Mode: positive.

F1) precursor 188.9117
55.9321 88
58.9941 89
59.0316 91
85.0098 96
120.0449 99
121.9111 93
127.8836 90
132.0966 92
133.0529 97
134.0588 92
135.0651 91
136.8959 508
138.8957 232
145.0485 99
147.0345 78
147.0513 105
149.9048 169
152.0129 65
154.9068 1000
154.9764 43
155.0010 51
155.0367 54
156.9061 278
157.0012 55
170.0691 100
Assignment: Reads as inorganic or metal-containing ion. This scan alone may not settle the call. (p = 0.78). Eluted at 3.3 min.

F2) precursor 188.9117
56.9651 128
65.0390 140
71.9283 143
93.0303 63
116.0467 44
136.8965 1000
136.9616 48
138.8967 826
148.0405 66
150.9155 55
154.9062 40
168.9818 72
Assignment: Reads as inorganic or metal-containing ion. (p = 0.80). Eluted at 3.3 min.

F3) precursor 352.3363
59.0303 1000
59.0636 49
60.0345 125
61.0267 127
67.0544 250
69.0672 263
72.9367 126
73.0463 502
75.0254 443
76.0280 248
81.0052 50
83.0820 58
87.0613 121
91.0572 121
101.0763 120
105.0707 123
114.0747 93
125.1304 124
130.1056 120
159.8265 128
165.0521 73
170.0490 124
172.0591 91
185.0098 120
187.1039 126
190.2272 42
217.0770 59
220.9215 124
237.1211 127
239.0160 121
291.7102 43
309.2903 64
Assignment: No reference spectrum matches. Formula: undetermined. Small ions: 125.1304 C9H17+, 67.0544 C5H7+. Eluted at 3.5 min.

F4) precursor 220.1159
53.0393 302
55.0192 295
56.0127 1000 C2H2NO+
56.0349 75
56.0546 159
56.9662 298
57.0701 664 C4H9+
59.0477 274 C3H7O+
61.0523 307
67.0414 309
67.0532 957 C5H7+
69.0362 296
69.0589 384
69.0795 75
70.0271 585 C3H4NO+
77.0372 330 C6H5+
81.0313 281
83.0487 299 C5H7O+
92.0477 313 C6H6N+
93.0038 294
98.0209 298
103.0278 297
106.9919 296
107.0453 301
110.9509 209
132.0781 302
136.0119 253
145.0788 332
156.8831 236
161.1940 54
178.8761 320
Assignment: C9H18NO5+; most likely C9H17NO5 as [M+H]+. No structure assigned. (p = 0.85). Eluted at 3.2 min.
Ranked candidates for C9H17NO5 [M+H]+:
pantothenic acid, CC(C)(CO)C(O)C(=O)NCCC(=O)O: 0.32
something else: 0.68

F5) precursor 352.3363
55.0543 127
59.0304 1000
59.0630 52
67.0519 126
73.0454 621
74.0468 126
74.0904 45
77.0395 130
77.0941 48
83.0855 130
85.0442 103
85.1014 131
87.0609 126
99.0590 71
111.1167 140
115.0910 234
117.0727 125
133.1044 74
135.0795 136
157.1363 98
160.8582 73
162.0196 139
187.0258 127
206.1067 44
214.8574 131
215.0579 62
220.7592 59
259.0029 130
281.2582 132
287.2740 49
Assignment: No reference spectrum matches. Formula: undetermined. Small ions: 111.1167 C8H15+, 85.1014 C6H13+, 83.0855 C6H11+, 55.0543 C4H7+. Eluted at 3.3 min.

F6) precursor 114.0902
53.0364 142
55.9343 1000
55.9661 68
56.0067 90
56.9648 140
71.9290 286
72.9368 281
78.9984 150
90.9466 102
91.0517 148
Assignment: Reads as inorganic or metal-containing ion. (p = 0.80). Eluted at 3.4 min.

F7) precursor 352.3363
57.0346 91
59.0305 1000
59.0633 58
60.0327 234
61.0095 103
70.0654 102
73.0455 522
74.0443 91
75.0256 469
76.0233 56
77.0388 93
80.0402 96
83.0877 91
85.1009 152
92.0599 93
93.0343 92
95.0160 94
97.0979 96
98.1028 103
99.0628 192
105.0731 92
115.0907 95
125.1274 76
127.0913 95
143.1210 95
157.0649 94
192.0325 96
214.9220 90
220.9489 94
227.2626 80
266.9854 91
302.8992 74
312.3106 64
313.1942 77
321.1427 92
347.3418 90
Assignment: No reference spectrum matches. Formula: undetermined. Small ions: 85.1009 C6H13+, 77.0388 C6H5+, 70.0654 C4H8N+. Eluted at 3.7 min.

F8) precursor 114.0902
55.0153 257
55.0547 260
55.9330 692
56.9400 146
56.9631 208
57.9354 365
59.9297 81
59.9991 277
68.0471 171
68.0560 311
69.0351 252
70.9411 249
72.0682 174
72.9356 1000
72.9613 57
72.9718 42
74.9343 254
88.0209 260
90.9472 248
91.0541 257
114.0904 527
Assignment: The ion is C6H12NO+. This scan alone may not settle the call. Much of the strong signal is not assigned to this ion. Eluted at 3.4 min.

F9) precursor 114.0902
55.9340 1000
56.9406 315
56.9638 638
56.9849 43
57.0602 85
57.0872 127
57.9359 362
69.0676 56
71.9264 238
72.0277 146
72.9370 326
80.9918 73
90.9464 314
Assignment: Reads as inorganic or metal-containing ion. (p = 0.80). Eluted at 3.5 min.

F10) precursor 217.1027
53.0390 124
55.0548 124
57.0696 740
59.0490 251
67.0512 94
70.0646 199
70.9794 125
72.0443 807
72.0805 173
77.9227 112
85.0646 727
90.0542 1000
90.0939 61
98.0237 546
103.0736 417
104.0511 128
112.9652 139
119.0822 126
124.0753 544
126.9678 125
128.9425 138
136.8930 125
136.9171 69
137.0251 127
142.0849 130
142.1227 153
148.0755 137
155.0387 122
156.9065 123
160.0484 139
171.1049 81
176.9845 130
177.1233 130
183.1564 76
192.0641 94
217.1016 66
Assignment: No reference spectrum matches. Formula: undetermined. Small ions: 59.0490 C3H7O+, 57.0696 C4H9+, 55.0548 C4H7+, 53.0390 C4H5+. Eluted at 3.2 min.

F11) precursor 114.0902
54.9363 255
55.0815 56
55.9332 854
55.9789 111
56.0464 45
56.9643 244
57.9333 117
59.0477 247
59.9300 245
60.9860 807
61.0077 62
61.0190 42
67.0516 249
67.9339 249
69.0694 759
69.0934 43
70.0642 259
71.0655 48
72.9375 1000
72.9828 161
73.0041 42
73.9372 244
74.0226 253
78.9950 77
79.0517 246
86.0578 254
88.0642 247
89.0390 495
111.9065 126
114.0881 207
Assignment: C6H12NO+; most likely C6H11NO as [M+H]+. No structure assigned. Much of the strong signal is not assigned to this ion. Eluted at 3.5 min.

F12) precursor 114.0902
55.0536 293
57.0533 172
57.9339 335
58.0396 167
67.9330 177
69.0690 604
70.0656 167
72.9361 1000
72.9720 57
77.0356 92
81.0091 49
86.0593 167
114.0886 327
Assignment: Best ion formula, uncertain: C6H12NO+. Much of the strong signal is not assigned to this ion. Eluted at 3.6 min.

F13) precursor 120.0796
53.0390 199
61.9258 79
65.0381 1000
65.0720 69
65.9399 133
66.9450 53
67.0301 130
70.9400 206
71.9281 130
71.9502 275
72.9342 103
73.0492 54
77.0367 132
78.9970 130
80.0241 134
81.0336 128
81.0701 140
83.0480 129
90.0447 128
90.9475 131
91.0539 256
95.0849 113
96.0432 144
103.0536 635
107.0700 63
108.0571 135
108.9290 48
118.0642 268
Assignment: The ion is C8H10N+. Eluted at 3.4 min.

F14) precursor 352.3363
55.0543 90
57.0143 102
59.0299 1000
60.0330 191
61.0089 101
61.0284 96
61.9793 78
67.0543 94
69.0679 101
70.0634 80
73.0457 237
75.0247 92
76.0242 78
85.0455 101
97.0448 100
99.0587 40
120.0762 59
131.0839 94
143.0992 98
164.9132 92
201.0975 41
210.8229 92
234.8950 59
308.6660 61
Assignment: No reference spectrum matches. Formula: undetermined. Small ions: 131.0839 C10H11+, 67.0543 C5H7+, 61.0284 C2H5O2+, 55.0543 C4H7+. Eluted at 3.6 min.

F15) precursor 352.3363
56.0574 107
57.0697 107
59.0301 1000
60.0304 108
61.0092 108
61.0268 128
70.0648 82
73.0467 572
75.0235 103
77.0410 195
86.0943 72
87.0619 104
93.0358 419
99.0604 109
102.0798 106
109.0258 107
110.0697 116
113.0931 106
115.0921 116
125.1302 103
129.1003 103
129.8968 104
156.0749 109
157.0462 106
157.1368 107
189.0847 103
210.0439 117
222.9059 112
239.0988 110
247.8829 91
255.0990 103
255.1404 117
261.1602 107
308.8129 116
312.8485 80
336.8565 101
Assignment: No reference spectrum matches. Formula: undetermined. Small ions: 110.0697 C5H8N3+, 70.0648 C4H8N+, 57.0697 C4H9+. Eluted at 3.6 min.

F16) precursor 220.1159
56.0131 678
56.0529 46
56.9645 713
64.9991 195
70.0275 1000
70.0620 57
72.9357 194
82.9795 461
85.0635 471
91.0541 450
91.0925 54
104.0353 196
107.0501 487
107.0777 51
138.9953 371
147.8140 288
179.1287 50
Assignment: [M+H]+ of C9H17NO5; a weak lead is pantothenic acid, CC(C)(CO)C(O)C(=O)NCCC(=O)O or something close to it. Eluted at 3.3 min.

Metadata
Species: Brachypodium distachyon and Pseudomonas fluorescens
MS platform: 6520 Quadrupole Time-of-Flight LC/MS
Sample: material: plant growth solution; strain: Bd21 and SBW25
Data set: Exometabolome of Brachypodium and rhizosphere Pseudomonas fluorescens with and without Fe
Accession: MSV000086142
